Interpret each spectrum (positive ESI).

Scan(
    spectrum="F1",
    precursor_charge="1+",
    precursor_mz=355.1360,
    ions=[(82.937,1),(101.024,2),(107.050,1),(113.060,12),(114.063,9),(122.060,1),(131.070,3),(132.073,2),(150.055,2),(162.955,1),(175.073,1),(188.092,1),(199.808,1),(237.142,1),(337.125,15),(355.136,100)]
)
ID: Tentative composition C15H24NaO8+. (p = 0.51). RT 147 s.
Assigned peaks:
- 101.024 = C4H5O3+
- 107.050 = C7H7O+
- 113.060 = C6H9O2+
- 131.070 = C6H11O3+
- 175.073 = C9H12NaO2+
- 337.125 = C15H22NaO7+ (H2O lost)
- 355.136 = C15H24NaO8+ precursor

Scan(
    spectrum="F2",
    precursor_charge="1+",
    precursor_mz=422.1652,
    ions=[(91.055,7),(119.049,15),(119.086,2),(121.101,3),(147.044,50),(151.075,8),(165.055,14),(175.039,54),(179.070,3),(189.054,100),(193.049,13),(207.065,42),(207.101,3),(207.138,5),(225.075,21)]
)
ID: [M+NH4]+ of C17H24O11; a weak lead is gardenoside, COC(=O)C1=COC(OC2OC(CO)C(O)C(O)C2O)C2C1C=CC2(O)CO or something close to it. (p = 0.57). RT 149 s.
Candidates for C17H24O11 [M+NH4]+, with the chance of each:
- Feretoside, COC(=O)C1=COC(OC2OC(CO)C(O)C(O)C2O)C2C(CO)=CC(O)C12, p=30%
- gardenoside, COC(=O)C1=COC(OC2OC(CO)C(O)C(O)C2O)C2C1C=CC2(O)CO, p=30%
- Theviridoside, COC(=O)C1=COC(OC2OC(CO)C(O)C(O)C2O)C2C(CO)=CCC12O, p=12%
- something else, p=28%
Assigned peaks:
- 91.055 = C7H7+
- 119.049 = C8H7O+
- 147.044 = C9H7O2+
- 151.075 = C9H11O2+
- 165.055 = C9H9O3+
- 175.039 = C10H7O3+
- 189.054 = C11H9O3+
- 193.049 = C10H9O4+
- 207.065 = C11H11O4+
- 207.138 = C13H19O2+
- 225.075 = C11H13O5+

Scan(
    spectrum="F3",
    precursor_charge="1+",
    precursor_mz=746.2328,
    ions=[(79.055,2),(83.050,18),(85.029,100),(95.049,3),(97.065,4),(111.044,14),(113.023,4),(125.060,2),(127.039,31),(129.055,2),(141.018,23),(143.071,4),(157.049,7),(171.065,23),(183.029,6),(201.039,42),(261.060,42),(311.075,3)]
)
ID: Likely formula C28H40O22 ([M+NH4]+, ion C28H44NO22+). (p = 0.84). RT 149 s.
Assigned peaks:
- 83.050 = C5H7O+
- 85.029 = C4H5O2+
- 111.044 = C6H7O2+
- 127.039 = C6H7O3+
- 141.018 = C6H5O4+
- 157.049 = C7H9O4+
- 171.065 = C8H11O4+
- 183.029 = C8H7O5+
- 201.039 = C8H9O6+
- 261.060 = C10H13O8+

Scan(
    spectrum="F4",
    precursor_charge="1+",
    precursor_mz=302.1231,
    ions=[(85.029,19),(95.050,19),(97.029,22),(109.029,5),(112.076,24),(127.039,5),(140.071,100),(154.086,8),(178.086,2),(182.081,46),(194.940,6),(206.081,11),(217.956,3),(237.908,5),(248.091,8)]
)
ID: Likely formula C13H19NO7 ([M+H]+, ion C13H20NO7+). (p = 0.84). RT 149 s.
Candidates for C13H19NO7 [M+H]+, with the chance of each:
- CCC1=C(C)C(=O)N(C2OC(CO)C(O)C(O)C2O)C1=O, p=39%
- something else, p=61%
Assigned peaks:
- 85.029 = C4H5O2+
- 95.050 = C6H7O+
- 97.029 = C5H5O2+
- 109.029 = C6H5O2+
- 112.076 = C6H10NO+
- 127.039 = C6H7O3+
- 140.071 = C7H10NO2+
- 154.086 = C8H12NO2+
- 182.081 = C9H12NO3+
- 206.081 = C11H12NO3+ (C2H8O4 lost)
- 248.091 = C13H14NO4+ (3 H2O lost)

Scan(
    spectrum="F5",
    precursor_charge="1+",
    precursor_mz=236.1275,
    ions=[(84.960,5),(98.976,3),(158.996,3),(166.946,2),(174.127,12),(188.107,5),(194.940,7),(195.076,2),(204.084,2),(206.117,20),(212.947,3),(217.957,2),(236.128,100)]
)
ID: Tentative composition C13H18NO3+. The call may need more than this one scan. (p = 0.80). RT 151 s.
Assigned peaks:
- 174.127 = C12H16N+ (CH2O3 lost)
- 188.107 = C12H14NO+ (CH4O2 lost)
- 206.117 = C12H16NO2+ (CH2O lost)
- 236.128 = C13H18NO3+ precursor

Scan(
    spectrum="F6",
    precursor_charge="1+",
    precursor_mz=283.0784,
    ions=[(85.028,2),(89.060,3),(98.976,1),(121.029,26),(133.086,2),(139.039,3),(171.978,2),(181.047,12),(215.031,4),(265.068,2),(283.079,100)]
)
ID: Likely formula C11H16O7 ([M+Na]+, ion C11H16NaO7+). (p = 0.83). RT 152 s.
Assigned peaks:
- 85.028 = C4H5O2+
- 89.060 = C4H9O2+
- 121.029 = C7H5O2+
- 133.086 = C6H13O3+
- 139.039 = C7H7O3+
- 181.047 = C7H10NaO4+
- 265.068 = C11H14NaO6+ (H2O lost)
- 283.079 = C11H16NaO7+ precursor

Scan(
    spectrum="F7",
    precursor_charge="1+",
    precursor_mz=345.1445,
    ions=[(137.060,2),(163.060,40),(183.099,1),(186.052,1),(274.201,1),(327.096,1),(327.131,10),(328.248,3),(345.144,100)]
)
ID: Tentative composition C18H21N2O5+. Another ion of the same compound would help confirm this. (p = 0.68). RT 153 s.
Assigned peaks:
- 137.060 = C8H9O2+
- 163.060 = C6H11O5+
- 345.144 = C18H21N2O5+ precursor

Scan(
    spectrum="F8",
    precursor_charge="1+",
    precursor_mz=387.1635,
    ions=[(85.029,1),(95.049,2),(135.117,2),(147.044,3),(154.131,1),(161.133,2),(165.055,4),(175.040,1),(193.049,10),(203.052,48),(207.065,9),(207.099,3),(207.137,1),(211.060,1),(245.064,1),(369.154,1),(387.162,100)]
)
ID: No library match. Candidate ion formulas, none certain: C16H28NaO9+ (90% of fragment height). RT 153 s.

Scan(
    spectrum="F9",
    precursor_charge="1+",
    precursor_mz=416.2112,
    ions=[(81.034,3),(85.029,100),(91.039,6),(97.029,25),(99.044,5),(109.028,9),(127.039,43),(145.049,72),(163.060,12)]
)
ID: [M+NH4]+ of C16H30O11; a weak lead is CCCCOC1OC(CO)C(OC2OC(CO)C(O)C(O)C2O)C(O)C1O or something close to it. (p = 0.52). RT 153 s.
Candidates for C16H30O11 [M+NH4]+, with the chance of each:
- CCCCOC1OC(CO)C(OC2OC(CO)C(O)C(O)C2O)C(O)C1O, p=34%
- something else, p=66%
Assigned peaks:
- 85.029 = C4H5O2+
- 91.039 = C3H7O3+
- 97.029 = C5H5O2+
- 99.044 = C5H7O2+
- 109.028 = C6H5O2+
- 127.039 = C6H7O3+
- 145.049 = C6H9O4+
- 163.060 = C6H11O5+

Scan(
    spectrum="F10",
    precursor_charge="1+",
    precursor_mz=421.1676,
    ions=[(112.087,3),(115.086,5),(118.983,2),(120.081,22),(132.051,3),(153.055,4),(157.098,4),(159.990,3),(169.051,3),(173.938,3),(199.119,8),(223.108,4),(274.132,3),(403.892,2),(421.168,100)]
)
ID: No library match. Candidate ion formulas, none certain: C14H25N6O9+ (72% of fragment height). By mass alone: 169.051 C9H5N4+, 157.098 C7H13N2O2+, 153.055 C8H9O3+, 120.081 C8H10N+, 115.086 C5H11N2O+, 112.087 C5H10N3+. Often a marker: 120.081 (phenylalanine immonium); isomers are possible. RT 153 s.

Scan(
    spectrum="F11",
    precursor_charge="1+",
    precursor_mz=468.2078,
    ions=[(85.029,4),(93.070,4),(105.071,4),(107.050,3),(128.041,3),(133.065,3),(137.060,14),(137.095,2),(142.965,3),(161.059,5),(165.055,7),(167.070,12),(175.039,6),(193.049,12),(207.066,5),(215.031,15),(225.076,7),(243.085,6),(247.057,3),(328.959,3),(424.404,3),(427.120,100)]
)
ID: Tentative composition C19H34NO12+. A better scan would help confirm this. Some main peaks are unassigned, so the spectrum may be mixed. RT 159 s.

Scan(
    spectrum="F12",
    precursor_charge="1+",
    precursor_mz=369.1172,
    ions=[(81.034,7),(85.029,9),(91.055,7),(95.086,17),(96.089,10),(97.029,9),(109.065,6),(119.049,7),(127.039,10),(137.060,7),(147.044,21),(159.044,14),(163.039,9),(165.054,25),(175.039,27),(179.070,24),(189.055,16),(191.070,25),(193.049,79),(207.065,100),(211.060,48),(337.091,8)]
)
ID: [M+H-2H2O]+ of C17H24O11; a weak lead is Feretoside, COC(=O)C1=COC(OC2OC(CO)C(O)C(O)C2O)C2C(CO)=CC(O)C12 or something close to it. (p = 0.53). RT 159 s.
Assigned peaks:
- 81.034 = C5H5O+
- 85.029 = C4H5O2+
- 91.055 = C7H7+
- 95.086 = C7H11+
- 97.029 = C5H5O2+
- 109.065 = C7H9O+
- 119.049 = C8H7O+
- 127.039 = C6H7O3+
- 137.060 = C8H9O2+
- 147.044 = C9H7O2+
- 159.044 = C10H7O2+
- 163.039 = C9H7O3+
- 165.054 = C9H9O3+
- 175.039 = C10H7O3+
- 179.070 = C10H11O3+
- 189.055 = C11H9O3+
- 191.070 = C11H11O3+
- 193.049 = C10H9O4+
- 207.065 = C11H11O4+
- 211.060 = C10H11O5+
- 337.091 = C16H17O8+ (CH4O lost)

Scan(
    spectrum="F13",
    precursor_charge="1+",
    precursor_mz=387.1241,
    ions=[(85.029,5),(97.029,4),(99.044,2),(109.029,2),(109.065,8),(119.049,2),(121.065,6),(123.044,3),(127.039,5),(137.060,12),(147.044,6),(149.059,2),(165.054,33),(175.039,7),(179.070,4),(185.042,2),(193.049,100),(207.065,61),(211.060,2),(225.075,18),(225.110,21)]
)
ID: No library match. Formula: undetermined. By mass alone: 121.065 C8H9O+, 109.065 C7H9O+, 85.029 C4H5O2+. RT 160 s.

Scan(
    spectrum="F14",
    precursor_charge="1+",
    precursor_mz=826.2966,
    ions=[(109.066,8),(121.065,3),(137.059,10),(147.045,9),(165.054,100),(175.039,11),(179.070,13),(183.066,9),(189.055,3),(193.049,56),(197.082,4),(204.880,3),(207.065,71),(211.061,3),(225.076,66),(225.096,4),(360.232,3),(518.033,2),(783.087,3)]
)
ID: Likely formula C34H48O22 ([M+NH4]+, ion C34H52NO22+). (p = 0.90). RT 161 s.
Assigned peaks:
- 109.066 = C7H9O+
- 137.059 = C8H9O2+
- 147.045 = C9H7O2+
- 165.054 = C9H9O3+
- 175.039 = C10H7O3+
- 179.070 = C10H11O3+
- 183.066 = C9H11O4+
- 193.049 = C10H9O4+
- 207.065 = C11H11O4+
- 225.076 = C11H13O5+

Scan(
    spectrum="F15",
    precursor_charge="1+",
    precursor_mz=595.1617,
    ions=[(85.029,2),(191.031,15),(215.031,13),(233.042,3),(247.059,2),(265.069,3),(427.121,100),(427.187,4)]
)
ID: Likely formula C25H32O15 ([M+Na]+, ion C25H32NaO15+). (p = 0.79). RT 161 s.
Assigned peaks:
- 191.031 = C8H8NaO4+
- 215.031 = C10H8NaO4+
- 427.121 = C17H24NaO11+

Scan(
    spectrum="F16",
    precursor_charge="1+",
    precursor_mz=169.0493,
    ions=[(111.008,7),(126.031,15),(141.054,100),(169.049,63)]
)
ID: [M+H]+ of C8H8O4; best candidate, uncertain: 2,6-Dimethoxyquinone, COC1=CC(=O)C=C(OC)C1=O. (p = 0.59). RT 163 s.
Candidates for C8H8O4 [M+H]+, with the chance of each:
- 2,6-Dimethoxyquinone, COC1=CC(=O)C=C(OC)C1=O, p=59%
- 3-methoxy-6-methylcyclohex-5-ene-1,2,4-trione, COC1C(=O)C=C(C)C(=O)C1=O, p=6%
- something else, p=35%
Assigned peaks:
- 111.008 = C5H3O3+ (C3H6O lost)
- 126.031 = C6H6O3+•
- 141.054 = C7H9O3+ (CO lost)
- 169.049 = C8H9O4+ precursor

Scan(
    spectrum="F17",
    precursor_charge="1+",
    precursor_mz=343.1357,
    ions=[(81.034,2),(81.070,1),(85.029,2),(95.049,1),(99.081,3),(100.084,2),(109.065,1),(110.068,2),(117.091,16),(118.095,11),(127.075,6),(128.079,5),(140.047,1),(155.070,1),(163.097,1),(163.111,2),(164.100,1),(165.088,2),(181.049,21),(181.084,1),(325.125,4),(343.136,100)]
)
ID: Tentative composition C14H24NaO8+. (p = 0.70). RT 163 s.
Assigned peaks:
- 81.034 = C5H5O+
- 81.070 = C6H9+
- 85.029 = C4H5O2+
- 95.049 = C6H7O+
- 99.081 = C6H11O+
- 109.065 = C7H9O+
- 117.091 = C6H13O2+
- 127.075 = C7H11O2+
- 155.070 = C8H11O3+
- 163.097 = C7H15O4+
- 163.111 = C11H15O+
- 165.088 = C8H14NaO2+
- 181.049 = C9H9O4+
- 181.084 = C8H14NaO3+
- 325.125 = C14H22NaO7+ (H2O lost)
- 343.136 = C14H24NaO8+ precursor

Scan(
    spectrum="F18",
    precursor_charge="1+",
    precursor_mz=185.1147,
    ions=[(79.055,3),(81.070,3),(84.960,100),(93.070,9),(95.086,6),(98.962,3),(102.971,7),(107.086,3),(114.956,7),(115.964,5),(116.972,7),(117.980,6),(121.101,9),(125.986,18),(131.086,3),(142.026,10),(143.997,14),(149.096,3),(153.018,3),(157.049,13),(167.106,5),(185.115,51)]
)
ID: Reads as inorganic or metal-containing ion. A better scan would help confirm this. (p = 0.78). RT 164 s.

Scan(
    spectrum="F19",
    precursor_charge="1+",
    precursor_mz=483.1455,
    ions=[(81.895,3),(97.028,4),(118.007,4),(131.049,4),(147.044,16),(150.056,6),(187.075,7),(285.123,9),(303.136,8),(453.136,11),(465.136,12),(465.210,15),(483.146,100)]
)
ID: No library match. Formula: undetermined. Mass differences fit H2O to 465.136, CH2O to 453.136. By mass alone: 97.028 C5H5O2+. RT 165 s.

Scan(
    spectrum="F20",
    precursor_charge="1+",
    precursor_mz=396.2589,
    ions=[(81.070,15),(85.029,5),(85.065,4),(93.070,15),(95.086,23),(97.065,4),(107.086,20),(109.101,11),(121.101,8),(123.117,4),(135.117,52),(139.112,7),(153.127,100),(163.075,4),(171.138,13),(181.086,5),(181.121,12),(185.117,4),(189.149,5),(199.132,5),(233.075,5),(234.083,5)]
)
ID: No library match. Candidate ion formulas, none certain: C18H38NO8+ (85% of fragment height). Top candidate: [M+NH4]+ of C18H34O8. Assuming C18H38NO8+: peaks explained: 189.149 C10H21O3+, 181.086 C10H13O3+, 171.138 C10H19O2+, 163.075 C10H11O2+, 153.127 C10H17O+, 139.112 C9H15O+, 135.117 C10H15+, 123.117 C9H15+, 121.101 C9H13+, 109.101 C8H13+, 107.086 C8H11+, 95.086 C7H11+, 93.070 C7H9+, 85.065 C5H9O+, 85.029 C4H5O2+, 81.070 C6H9+. RT 166 s.

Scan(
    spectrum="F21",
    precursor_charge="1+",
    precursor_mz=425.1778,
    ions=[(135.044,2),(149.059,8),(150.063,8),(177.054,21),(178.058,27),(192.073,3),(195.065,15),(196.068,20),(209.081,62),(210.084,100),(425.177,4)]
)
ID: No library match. Formula: undetermined. RT 168 s.

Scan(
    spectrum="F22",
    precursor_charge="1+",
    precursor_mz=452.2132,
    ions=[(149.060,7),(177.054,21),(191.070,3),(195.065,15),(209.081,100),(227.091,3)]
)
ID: [M+NH4]+ of C19H30O11; a weak lead is 7-O-Ethylmorroniside, CCOC1CC2C(C(=O)OC)=COC(OC3OC(CO)C(O)C(O)C3O)C2C(C)O1 or something close to it. (p = 0.51). RT 170 s.
Candidates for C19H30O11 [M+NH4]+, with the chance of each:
- 7-O-Ethylmorroniside, CCOC1CC2C(C(=O)OC)=COC(OC3OC(CO)C(O)C(O)C3O)C2C(C)O1, p=36%
- Secologanin dimethyl acetal, C=CC1C(OC2OC(CO)C(O)C(O)C2O)OC=C(C(=O)OC)C1CC(OC)OC, p=4%
- CCOC1CC(C)(O)C2C(OC3OC(CO)C(O)C(O)C3O)OC=C(C(=O)OC)C12 (in silico), p=4%
- CCOC1(C)CC(O)C2C(C(=O)OC)=COC(OC3OC(CO)C(O)C(O)C3O)C21 (in silico), p=3%
- something else, p=53%
Assigned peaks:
- 149.060 = C9H9O2+
- 177.054 = C10H9O3+
- 195.065 = C10H11O4+
- 209.081 = C11H13O4+

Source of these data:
Species: Stachytarpheta cayennensis
Acquired on: Q Exactive
Run details: latitude and longitude as deposited: 21.59 N, 157.96 W; material: plant; extract: methanol-water (4:1); method: C18 reverse phase, positive mode, Q Exactive
Dataset: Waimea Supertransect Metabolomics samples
